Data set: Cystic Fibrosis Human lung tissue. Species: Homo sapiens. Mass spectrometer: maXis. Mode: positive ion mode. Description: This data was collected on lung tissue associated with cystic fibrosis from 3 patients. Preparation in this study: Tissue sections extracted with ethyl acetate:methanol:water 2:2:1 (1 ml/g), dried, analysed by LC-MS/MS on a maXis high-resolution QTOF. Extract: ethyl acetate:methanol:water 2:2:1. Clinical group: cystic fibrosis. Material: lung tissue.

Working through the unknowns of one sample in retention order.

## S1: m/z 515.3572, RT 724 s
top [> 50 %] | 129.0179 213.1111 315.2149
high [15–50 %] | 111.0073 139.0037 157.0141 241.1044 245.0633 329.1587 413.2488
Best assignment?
Likely Butyryl trihexyl citrate, CCCCCCOC(=O)CC(CC(=O)OCCCCCC)(OC(=O)CCC)C(=O)OCCCCCC (C28H50O8, [M+H]+). Likely class: Carboxylic acids and derivatives.
Peak assignments: 329.1587 = C16H25O7+ (C12H26O lost) | 315.2149 = C17H31O5+ | 213.1111 = C11H17O4+ | 157.0141 = C6H5O5+ | 129.0179 = C5H5O4+ | 111.0073 = C5H3O3+
Chance of each structure for C28H50O8 [M+H]+: Butyryl trihexyl citrate, CCCCCCOC(=O)CC(CC(=O)OCCCCCC)(OC(=O)CCC)C(=O)OCCCCCC: 0.85 | other: 0.15

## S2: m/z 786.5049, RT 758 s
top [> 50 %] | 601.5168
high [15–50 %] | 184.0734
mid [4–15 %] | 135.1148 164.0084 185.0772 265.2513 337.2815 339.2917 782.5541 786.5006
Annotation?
Best ion formula, uncertain: C43H74NNaO8P+. This ion alone may not settle the call.
Peak assignments: 786.5006 = precursor | 164.0084 = C2H8NNaO4P+

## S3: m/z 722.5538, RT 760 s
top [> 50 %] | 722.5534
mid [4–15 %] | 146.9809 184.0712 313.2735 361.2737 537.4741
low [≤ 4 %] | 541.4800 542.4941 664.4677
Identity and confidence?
Mass differences fit C6H12O6 to 542.4941. Ranked ion formulas (unconfirmed): C40H77NNaO8+ (score 0.15, explains 90%).

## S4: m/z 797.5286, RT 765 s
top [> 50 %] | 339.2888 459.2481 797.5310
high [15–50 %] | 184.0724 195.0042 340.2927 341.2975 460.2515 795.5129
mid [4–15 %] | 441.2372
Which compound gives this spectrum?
Best ion formula, uncertain: C42H79NaO10P+.

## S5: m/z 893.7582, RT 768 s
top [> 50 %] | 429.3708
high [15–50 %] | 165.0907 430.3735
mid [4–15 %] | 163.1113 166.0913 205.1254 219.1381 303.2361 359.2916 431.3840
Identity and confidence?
Best ion formula, uncertain: C58H101O6+. This ion alone may not settle the call.
Peak assignments: 429.3708 = C29H49O2+ | 359.2916 = C24H39O2+ | 219.1381 = C14H19O2+ | 165.0907 = C10H13O2+ | 163.1113 = C11H15O+

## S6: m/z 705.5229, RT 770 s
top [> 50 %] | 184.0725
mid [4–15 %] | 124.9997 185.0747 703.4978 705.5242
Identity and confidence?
A weak lead: PC 30:1, C38H74NO8P, [M+H]+. What was isolated is the M+1 isotope of that ion.

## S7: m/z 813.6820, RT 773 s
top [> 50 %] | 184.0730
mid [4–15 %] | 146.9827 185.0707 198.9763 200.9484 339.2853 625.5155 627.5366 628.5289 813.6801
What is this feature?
C47H94N2O6P+; most likely C47H93N2O6P as [M+H]+. No structure assigned. Likely class: Sphingolipids.
Peak assignments: 813.6801 = precursor | 185.0707 = C11H9N2O+

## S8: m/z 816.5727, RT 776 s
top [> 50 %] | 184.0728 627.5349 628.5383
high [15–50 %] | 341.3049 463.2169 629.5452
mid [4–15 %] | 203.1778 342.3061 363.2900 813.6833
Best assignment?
Best ion formula, uncertain: C44H83NO10P+. A better scan would help confirm this.
Peak assignments: 628.5383 = C37H75NO4P+ (C7H8O6 lost) | 627.5349 = C41H71O4+ (C3H12NO6P lost) | 363.2900 = C23H39O3+ | 341.3049 = C21H41O3+ | 203.1778 = C15H23+

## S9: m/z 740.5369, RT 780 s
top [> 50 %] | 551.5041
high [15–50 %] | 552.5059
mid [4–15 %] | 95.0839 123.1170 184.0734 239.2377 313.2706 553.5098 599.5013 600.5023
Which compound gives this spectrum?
Best ion formula, uncertain: C38H79NO10P+.
Peak assignments: 551.5041 = C35H67O4+ (C3H12NO6P lost) | 239.2377 = C16H31O+ | 123.1170 = C9H15+

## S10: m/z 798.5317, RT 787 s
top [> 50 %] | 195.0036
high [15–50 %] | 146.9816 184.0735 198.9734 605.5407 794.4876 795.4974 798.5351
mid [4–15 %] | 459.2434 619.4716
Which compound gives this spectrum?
Best ion formula, uncertain: C42H79NaO10P+.

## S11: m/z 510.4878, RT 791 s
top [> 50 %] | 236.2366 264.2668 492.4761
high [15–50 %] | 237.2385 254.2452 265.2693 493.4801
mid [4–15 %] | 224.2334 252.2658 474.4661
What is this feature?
Mass differences fit H2O to 492.4761, 2 H2O to 474.4661. Ranked ion formulas (unconfirmed): C32H64NO3+ (score 0.97, explains 41%). Top candidate: [M+H]+ of C32H63NO3. Under C32H64NO3+: main product ions: 492.4761 C32H62NO2+, 474.4661 C32H60NO+, 264.2668 C18H34N+, 236.2366 C16H30N+. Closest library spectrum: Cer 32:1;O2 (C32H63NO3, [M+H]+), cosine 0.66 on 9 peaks; too weak to name it.

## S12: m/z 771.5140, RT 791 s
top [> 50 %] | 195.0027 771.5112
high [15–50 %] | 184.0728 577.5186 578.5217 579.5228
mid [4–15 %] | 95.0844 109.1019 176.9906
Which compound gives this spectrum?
Best ion formula, uncertain: C40H77NaO10P+.
Peak assignments: 771.5112 = precursor | 195.0027 = C3H9NaO6P+ | 109.1019 = C8H13+

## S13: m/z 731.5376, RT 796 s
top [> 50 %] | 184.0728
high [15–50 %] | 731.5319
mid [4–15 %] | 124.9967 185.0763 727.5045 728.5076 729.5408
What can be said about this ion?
Best ion formula, uncertain: C39H76N2O8P+.

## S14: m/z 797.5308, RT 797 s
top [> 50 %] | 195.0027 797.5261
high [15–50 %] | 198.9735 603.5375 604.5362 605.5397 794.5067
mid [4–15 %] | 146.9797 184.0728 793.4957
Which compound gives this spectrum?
C42H79NaO10P+; most likely C42H79O10P as [M+Na]+. No structure assigned. Likely class: Glycerophospholipids.
Peak assignments: 797.5261 = precursor | 603.5375 = C39H71O4+ (C3H8NaO6P lost) | 195.0027 = C3H9NaO6P+

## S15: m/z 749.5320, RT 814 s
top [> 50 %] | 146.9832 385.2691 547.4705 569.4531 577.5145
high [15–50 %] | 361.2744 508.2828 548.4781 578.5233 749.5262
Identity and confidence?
C40H78O10P+; most likely C40H77O10P as [M+H]+. No structure assigned. Likely class: Glycerophospholipids.
Peak assignments: 749.5262 = precursor | 548.4781 = C35H64O4+• | 547.4705 = C35H63O4+ | 385.2691 = C18H42O6P+ | 361.2744 = C23H37O3+

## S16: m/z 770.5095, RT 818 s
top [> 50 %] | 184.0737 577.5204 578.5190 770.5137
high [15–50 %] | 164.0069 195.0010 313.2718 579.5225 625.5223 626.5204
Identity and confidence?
No confident match or formula.

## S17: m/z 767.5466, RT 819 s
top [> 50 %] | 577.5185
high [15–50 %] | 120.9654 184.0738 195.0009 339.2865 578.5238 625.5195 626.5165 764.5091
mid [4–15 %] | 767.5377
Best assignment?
Best ion formula, uncertain: C43H77NO8P+. What was isolated is the M+1 isotope of that ion.

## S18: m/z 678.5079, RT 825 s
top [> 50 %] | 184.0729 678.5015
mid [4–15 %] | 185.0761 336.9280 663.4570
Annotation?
C36H73NO8P+; most likely C36H72NO8P as [M+H]+. No structure assigned. Likely class: Glycerophospholipids.

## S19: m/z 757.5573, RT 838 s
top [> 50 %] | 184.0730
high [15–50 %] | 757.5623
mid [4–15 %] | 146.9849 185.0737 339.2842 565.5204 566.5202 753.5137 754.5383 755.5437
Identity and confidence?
A weak lead: PC 34:3, C42H78NO8P, [M+H]+. What was isolated is the M+1 isotope of that ion.

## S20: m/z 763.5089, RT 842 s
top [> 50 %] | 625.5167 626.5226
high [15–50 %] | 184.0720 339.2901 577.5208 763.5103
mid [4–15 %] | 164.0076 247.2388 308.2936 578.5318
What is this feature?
No annotation.

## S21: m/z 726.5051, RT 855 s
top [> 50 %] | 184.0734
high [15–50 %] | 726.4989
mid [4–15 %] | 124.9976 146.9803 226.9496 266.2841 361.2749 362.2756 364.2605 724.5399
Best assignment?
C40H73NO8P+; most likely C40H72NO8P as [M+H]+. No structure assigned.
Peak assignments: 726.4989 = precursor | 364.2605 = C18H39NO4P+ | 361.2749 = C23H37O3+ | 266.2841 = C18H36N+

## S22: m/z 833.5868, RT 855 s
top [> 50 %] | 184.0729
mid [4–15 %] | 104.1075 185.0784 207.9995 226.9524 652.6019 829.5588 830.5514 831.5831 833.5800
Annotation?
Probably PC 40:7, C48H82NO8P, as [M+H]+. What was isolated is the M+1 isotope of that ion.

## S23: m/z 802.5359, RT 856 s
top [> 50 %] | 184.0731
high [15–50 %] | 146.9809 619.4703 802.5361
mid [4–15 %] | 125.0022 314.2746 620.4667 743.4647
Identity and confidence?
Best ion formula, uncertain: C44H78NNaO8P+. A better scan would help confirm this.
Peak assignments: 802.5361 = precursor | 743.4647 = C41H69NaO8P+ (C3H9N lost)

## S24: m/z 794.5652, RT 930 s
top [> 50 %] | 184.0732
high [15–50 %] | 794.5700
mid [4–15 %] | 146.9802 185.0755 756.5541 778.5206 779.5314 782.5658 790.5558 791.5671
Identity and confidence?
C45H81NO8P+; most likely C45H80NO8P as [M+H]+. No structure assigned.
Peak assignments: 794.5700 = precursor | 756.5541 = C42H79NO8P+ (C3H2 lost)

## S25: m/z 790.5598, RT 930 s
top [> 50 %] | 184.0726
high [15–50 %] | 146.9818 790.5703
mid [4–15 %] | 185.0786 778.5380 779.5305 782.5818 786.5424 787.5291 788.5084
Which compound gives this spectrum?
Best ion formula, uncertain: C42H81NO10P+.

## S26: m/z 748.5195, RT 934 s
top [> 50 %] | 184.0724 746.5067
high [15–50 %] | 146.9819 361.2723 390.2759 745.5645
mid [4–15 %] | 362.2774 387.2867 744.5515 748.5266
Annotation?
No annotation.

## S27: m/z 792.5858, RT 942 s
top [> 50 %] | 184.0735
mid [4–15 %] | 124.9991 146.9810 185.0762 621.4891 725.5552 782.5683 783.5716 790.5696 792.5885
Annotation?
Probably PC O-38:6, C46H82NO7P, as [M+H]+.
Peak assignments: 792.5885 = precursor | 124.9991 = C2H6O4P+

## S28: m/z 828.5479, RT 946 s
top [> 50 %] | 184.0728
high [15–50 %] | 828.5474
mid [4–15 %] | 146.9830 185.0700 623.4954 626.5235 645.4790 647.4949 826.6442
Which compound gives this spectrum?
C48H79NO8P+; most likely C48H78NO8P as [M+H]+. No structure assigned. Likely class: Glycerophospholipids.
Peak assignments: 828.5474 = precursor | 626.5235 = C37H73NO4P+

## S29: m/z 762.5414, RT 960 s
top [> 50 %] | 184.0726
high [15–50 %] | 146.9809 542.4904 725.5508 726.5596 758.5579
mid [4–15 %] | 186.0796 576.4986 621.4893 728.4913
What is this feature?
A weak lead: PC 36:5, C44H78NO8P, [M+H-H2O]+.
Peak assignments: 576.4986 = C36H66NO4+ (C8H11O3P lost)

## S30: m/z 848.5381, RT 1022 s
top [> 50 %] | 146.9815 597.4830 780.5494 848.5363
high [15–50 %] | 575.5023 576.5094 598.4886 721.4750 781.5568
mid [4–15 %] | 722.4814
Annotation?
Best ion formula, uncertain: C45H80NNaO10P+. This ion alone may not settle the call.
Peak assignments: 848.5363 = precursor | 781.5568 = C44H80NO8P+•
